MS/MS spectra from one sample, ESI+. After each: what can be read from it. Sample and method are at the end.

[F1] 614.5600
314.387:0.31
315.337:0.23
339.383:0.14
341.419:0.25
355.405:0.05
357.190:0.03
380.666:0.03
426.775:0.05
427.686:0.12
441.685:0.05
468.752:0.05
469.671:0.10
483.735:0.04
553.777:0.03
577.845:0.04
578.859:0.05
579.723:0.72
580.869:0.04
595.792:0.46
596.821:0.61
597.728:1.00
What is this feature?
Reads as inorganic or metal-containing ion. tR 61.9 min.

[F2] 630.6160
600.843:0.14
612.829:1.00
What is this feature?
Ion formula C42H80NO2+; adduct and structure open. A better scan would help confirm this. Some main peaks are unassigned, so the spectrum may be mixed. tR 61.9 min.

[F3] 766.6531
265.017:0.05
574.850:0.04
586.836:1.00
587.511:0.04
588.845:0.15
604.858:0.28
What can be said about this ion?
Ion formula C46H88NO7+; adduct and structure open. A better scan would help confirm this. Some main peaks are unassigned, so the spectrum may be mixed. tR 61.9 min.

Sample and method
Sample origin: Homo sapiens
Acquired on: LTQ Orbitrap Velos
Treatment: mock infection
Method: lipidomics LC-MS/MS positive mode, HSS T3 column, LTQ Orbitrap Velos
Material: primary human airway epithelial cells
Time: 0 h
Data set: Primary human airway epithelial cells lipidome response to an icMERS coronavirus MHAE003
